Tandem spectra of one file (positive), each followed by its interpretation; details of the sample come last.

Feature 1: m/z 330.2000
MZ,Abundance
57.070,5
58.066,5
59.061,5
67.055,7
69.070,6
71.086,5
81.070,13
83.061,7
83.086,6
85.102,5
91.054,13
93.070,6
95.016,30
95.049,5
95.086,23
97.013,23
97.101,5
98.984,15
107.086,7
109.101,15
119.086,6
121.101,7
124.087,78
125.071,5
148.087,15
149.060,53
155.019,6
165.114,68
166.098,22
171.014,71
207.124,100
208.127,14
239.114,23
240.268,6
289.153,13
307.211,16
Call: Fragments with one fitting formula: 97.101 C7H13+, 85.102 C6H13+, 83.086 C6H11+, 71.086 C5H11+, 69.070 C5H9+, 67.055 C5H7+, 59.061 C2H7N2+, 58.066 C3H8N+, 57.070 C4H9+. No confident formula. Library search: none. Eluted at 5.2 min.

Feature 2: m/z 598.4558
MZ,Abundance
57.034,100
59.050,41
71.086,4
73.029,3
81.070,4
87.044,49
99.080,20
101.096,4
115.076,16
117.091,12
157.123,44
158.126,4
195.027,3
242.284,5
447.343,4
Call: Ion formula probably C30H64NO10+. Eluted at 5.2 min.
Ranked candidates for C30H60O10 [M+NH4]+: 0.11 C=CCOCC(C)OCC(C)OCC(C)OCC(C)OCC(C)OCC(C)OCC(C)OCC(C)OCC(C)O (in silico) | 0.89 not listed
Peaks: 57.034: C3H5O+ | 59.050: C3H7O+ | 81.070: C6H9+ | 87.044: C4H7O2+ | 99.080: C6H11O+ | 115.076: C6H11O2+ | 117.091: C6H13O2+ | 157.123: C9H17O2+ | 242.284: C16H36N+

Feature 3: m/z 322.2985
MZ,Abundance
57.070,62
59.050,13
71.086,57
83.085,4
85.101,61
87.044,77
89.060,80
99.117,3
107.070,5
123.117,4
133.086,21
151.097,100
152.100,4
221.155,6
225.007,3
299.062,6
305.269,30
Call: Tentatively 2-[2-(2-undecoxyethoxy)ethoxy]ethanol, CCCCCCCCCCCOCCOCCOCCO or a related isomer (C17H36O4, [M+NH4]+). Class: Organooxygen compounds. A better scan would help confirm this. Eluted at 5.2 min.
Ranked candidates for C17H36O4 [M+NH4]+: 0.64 2-[2-(2-undecoxyethoxy)ethoxy]ethanol, CCCCCCCCCCCOCCOCCOCCO | 0.36 not listed
Peaks: 57.070: C4H9+ | 59.050: C3H7O+ | 71.086: C5H11+ | 85.101: C6H13+ | 87.044: C4H7O2+ | 107.070: C4H11O3+ | 151.097: C6H15O4+ | 305.269: C17H37O4+ (loss of NH3)

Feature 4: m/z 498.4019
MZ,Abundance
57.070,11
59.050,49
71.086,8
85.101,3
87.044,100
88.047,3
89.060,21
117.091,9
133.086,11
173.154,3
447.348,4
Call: Likely formula C25H52O8 ([M+NH4]+, ion C25H56NO8+). A better scan would help confirm this. Eluted at 5.2 min.
Ranked candidates for C25H52O8 [M+NH4]+: 0.26 CCCCOCC(C)OCC(C)OCC(C)OCC(C)OCC(C)OCC(C)OCC(C)O | 0.05 CCCCOC(C)COC(C)COC(C)COC(C)COC(C)COC(C)COC(C)CO | 0.03 CCC(C)OCC(C)OCC(C)OCC(C)OCC(C)OCC(C)OCC(C)OCC(C)O | 0.03 CC(C)COC(C)COC(C)COC(C)COC(C)COC(C)COC(C)COC(C)CO | 0.63 not listed
Peaks: 57.070: C4H9+ | 59.050: C3H7O+ | 71.086: C5H11+ | 87.044: C4H7O2+ | 89.060: C4H9O2+ | 117.091: C6H13O2+ | 133.086: C6H13O3+

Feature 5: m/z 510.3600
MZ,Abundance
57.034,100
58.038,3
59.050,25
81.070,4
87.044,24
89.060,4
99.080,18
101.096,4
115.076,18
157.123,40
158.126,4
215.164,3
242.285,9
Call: Ion formula probably C25H52NO9+. Eluted at 5.2 min.
Peaks: 57.034: C3H5O+ | 59.050: C3H7O+ | 87.044: C4H7O2+ | 99.080: C6H11O+ | 115.076: C6H11O2+ | 157.123: C9H17O2+ | 242.285: C16H36N+

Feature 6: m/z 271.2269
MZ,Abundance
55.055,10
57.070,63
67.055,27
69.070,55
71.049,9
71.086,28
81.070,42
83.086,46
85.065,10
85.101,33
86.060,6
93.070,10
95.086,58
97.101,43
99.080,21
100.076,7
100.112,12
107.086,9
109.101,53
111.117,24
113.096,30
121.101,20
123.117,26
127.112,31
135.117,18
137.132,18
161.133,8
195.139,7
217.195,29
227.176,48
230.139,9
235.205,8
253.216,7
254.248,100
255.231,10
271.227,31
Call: The ion is C16H31O3+. Eluted at 5.2 min.
Peaks: 55.055: C4H7+ | 57.070: C4H9+ | 67.055: C5H7+ | 69.070: C5H9+ | 71.049: C4H7O+ | 71.086: C5H11+ | 81.070: C6H9+ | 83.086: C6H11+ | 85.065: C5H9O+ | 85.101: C6H13+ | 93.070: C7H9+ | 95.086: C7H11+ | 97.101: C7H13+ | 99.080: C6H11O+ | 107.086: C8H11+ | 109.101: C8H13+ | 111.117: C8H15+ | 113.096: C7H13O+ | 121.101: C9H13+ | 123.117: C9H15+ | 127.112: C8H15O+ | 135.117: C10H15+ | 137.132: C10H17+ | 217.195: C16H25+ (loss of 3 H2O) | 235.205: C16H27O+ (loss of 2 H2O) | 253.216: C16H29O2+ (loss of H2O) | 271.227: precursor

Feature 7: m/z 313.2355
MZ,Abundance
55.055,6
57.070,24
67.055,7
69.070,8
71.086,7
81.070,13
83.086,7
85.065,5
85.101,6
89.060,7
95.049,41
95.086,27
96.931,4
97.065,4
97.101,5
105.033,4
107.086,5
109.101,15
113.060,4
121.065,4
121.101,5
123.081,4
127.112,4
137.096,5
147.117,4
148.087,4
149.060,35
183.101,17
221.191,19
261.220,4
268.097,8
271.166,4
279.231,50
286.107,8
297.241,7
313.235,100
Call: Ion formula probably C18H33O4+. Another ion of the same compound would help confirm this. Eluted at 5.2 min.
Peaks: 55.055: C4H7+ | 57.070: C4H9+ | 67.055: C5H7+ | 69.070: C5H9+ | 71.086: C5H11+ | 81.070: C6H9+ | 83.086: C6H11+ | 85.065: C5H9O+ | 85.101: C6H13+ | 95.049: C6H7O+ | 95.086: C7H11+ | 97.065: C6H9O+ | 97.101: C7H13+ | 105.033: C7H5O+ | 107.086: C8H11+ | 109.101: C8H13+ | 113.060: C6H9O2+ | 121.065: C8H9O+ | 121.101: C9H13+ | 123.081: C8H11O+ | 127.112: C8H15O+ | 137.096: C9H13O+ | 147.117: C11H15+ | 149.060: C9H9O2+ | 183.101: C10H15O3+ | 221.191: C15H25O+ (loss of C3H8O3) | 313.235: precursor

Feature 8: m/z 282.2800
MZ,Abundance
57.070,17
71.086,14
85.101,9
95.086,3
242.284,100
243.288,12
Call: Ion formula probably C18H36NO+. Eluted at 5.2 min.
Peaks: 57.070: C4H9+ | 71.086: C5H11+ | 85.101: C6H13+

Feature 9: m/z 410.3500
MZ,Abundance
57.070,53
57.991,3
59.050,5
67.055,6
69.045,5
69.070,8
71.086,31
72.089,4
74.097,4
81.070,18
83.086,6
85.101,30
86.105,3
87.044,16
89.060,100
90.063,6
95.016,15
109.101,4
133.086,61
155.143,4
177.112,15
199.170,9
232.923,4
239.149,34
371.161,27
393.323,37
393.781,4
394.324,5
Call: Tentatively 2-[2-[2-[2-(2-undecoxyethoxy)ethoxy]ethoxy]ethoxy]ethanol, CCCCCCCCCCCOCCOCCOCCOCCOCCO or a related isomer (C21H44O6, [M+NH4]+). Class: Organooxygen compounds. Eluted at 5.2 min.
Ranked candidates for C21H44O6 [M+NH4]+: 0.55 2-[2-[2-[2-(2-undecoxyethoxy)ethoxy]ethoxy]ethoxy]ethanol, CCCCCCCCCCCOCCOCCOCCOCCOCCO | 0.06 CC(C)CCCCCCCCOCCOCCOCCOCCOCCO | 0.05 CCCCCCCC(C)CCOCCOCCOCCOCCOCCO | 0.05 CCC(C)CCCCCCCOCCOCCOCCOCCOCCO | 0.29 not listed
Peaks: 57.070: C4H9+ | 59.050: C3H7O+ | 67.055: C5H7+ | 69.070: C5H9+ | 71.086: C5H11+ | 81.070: C6H9+ | 83.086: C6H11+ | 85.101: C6H13+ | 87.044: C4H7O2+ | 199.170: C12H23O2+ | 239.149: C10H23O6+ | 393.323: C21H45O6+ (loss of NH3)

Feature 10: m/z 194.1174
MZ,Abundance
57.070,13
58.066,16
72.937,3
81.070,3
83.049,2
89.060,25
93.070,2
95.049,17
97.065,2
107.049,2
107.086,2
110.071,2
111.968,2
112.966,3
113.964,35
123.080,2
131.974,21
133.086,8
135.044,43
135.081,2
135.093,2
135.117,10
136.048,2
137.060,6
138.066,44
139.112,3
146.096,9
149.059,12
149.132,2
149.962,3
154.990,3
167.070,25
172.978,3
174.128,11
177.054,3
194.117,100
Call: Ion formula probably C11H16NO2+. Eluted at 5.2 min.
Peaks: 57.070: C4H9+ | 58.066: C3H8N+ | 81.070: C6H9+ | 83.049: C5H7O+ | 93.070: C7H9+ | 95.049: C6H7O+ (loss of C5H9NO) | 97.065: C6H9O+ (loss of C5H7NO) | 107.049: C7H7O+ (loss of C4H9NO) | 107.086: C8H11+ (loss of C3H5NO2) | 123.080: C8H11O+ (loss of C3H5NO) | 135.044: C8H7O2+ (loss of C3H9N) | 135.081: C9H11O+ (loss of C2H5NO) | 135.117: C10H15+ (loss of CHNO2) | 137.060: C8H9O2+ (loss of C3H7N) | 139.112: C9H15O+ (loss of C2HNO) | 146.096: C10H12N+ (loss of CH4O2) | 149.059: C9H9O2+ (loss of C2H7N) | 194.117: precursor

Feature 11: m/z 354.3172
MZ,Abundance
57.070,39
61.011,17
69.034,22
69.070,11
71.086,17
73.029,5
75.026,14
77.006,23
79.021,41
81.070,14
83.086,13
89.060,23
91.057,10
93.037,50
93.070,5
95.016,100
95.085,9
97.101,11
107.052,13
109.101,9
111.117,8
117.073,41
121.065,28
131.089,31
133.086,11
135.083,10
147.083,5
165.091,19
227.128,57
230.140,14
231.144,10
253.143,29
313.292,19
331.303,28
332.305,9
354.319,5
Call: Fragments with one fitting formula: 111.117 C8H15+, 97.101 C7H13+, 89.060 C4H9O2+, 83.086 C6H11+, 73.029 C3H5O2+, 71.086 C5H11+, 69.070 C5H9+, 57.070 C4H9+. No confident formula. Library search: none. Eluted at 5.2 min.

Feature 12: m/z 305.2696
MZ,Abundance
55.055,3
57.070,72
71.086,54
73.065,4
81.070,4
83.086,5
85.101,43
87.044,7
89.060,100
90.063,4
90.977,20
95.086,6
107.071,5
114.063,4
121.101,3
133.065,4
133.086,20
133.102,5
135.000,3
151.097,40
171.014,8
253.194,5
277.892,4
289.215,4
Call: Tentatively 2-[2-(2-undecoxyethoxy)ethoxy]ethanol, CCCCCCCCCCCOCCOCCOCCO or a related isomer (C17H36O4, [M+H]+). Class: Organooxygen compounds. Eluted at 5.2 min.
Ranked candidates for C17H36O4 [M+H]+: 0.69 2-[2-(2-undecoxyethoxy)ethoxy]ethanol, CCCCCCCCCCCOCCOCCOCCO | 0.04 2-[2-[2-(2-methyldecoxy)ethoxy]ethoxy]ethanol, CCCCCCCCC(C)COCCOCCOCCO | 0.27 not listed
Peaks: 57.070: C4H9+ | 71.086: C5H11+ | 83.086: C6H11+ | 85.101: C6H13+ | 87.044: C4H7O2+ | 95.086: C7H11+ | 107.071: C4H11O3+ | 133.102: C10H13+ | 151.097: C6H15O4+

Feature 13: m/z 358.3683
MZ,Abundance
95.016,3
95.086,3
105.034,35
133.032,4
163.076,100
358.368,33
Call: The ion is C22H48NO2+. Eluted at 5.2 min.

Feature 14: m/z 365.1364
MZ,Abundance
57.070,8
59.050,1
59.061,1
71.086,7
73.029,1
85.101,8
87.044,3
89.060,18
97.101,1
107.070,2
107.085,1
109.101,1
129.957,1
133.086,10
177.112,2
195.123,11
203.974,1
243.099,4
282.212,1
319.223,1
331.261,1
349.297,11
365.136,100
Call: Tentatively Di(propylene glycol) dibenzoate, CC(COCC(C)OC(=O)c1ccccc1)OC(=O)c1ccccc1 or a related isomer (C20H22O5, [M+Na]+). Eluted at 5.3 min.
Ranked candidates for C20H22O5 [M+Na]+: 0.12 Di(propylene glycol) dibenzoate, CC(COCC(C)OC(=O)c1ccccc1)OC(=O)c1ccccc1 | 0.05 3-(3-benzoyloxypropoxy)propyl benzoate, O=C(OCCCOCCCOC(=O)c1ccccc1)c1ccccc1 | 0.83 not listed
Peaks: 57.070: C4H9+ | 59.050: C3H7O+ | 71.086: C5H11+ | 73.029: C3H5O2+ | 85.101: C6H13+ | 87.044: C4H7O2+ | 97.101: C7H13+ | 107.070: C4H11O3+ | 365.136: precursor

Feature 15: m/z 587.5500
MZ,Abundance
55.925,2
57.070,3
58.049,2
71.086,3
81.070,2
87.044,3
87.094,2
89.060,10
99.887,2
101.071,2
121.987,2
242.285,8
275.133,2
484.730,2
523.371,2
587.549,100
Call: Tentatively N-[2-(hexadecanoylamino)ethyl]octadecanamide, CCCCCCCCCCCCCCCCCC(=O)NCCNC(=O)CCCCCCCCCCCCCCC or a related isomer (C36H72N2O2, [M+Na]+). Another ion of the same compound would help confirm this. Eluted at 5.3 min.
Peaks: 57.070: C4H9+ | 71.086: C5H11+ | 81.070: C6H9+ | 87.044: C4H7O2+ | 101.071: C4H9N2O+ | 242.285: C16H36N+ | 587.549: precursor

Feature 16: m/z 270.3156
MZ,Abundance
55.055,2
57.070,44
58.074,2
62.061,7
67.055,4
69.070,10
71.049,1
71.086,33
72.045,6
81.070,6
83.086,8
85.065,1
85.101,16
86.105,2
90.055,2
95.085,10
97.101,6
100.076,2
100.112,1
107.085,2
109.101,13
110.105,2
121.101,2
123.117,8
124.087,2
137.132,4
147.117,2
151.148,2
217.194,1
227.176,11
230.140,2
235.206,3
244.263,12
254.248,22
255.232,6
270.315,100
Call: Ion formula probably C18H40N+. Class: Organonitrogen compounds. Eluted at 5.3 min.
Peaks: 55.055: C4H7+ | 57.070: C4H9+ | 69.070: C5H9+ | 71.086: C5H11+ | 83.086: C6H11+ | 85.101: C6H13+ | 97.101: C7H13+ | 270.315: precursor

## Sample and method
Acquired on: Q Exactive
Study design: Data set from a Q Exactive LC-MS/MS study of a cyclic peptide natural product, 94NPD2, which is similar to veraguamides. The runs include the sample, related fraction, blanks and a standard mix; no comparison between biological conditions is designed.
Run details: run type: blank; method: Q Exactive, Vanquish, DDA, positive mode
Title: cyclic peptide 94NPD2 - positive mode
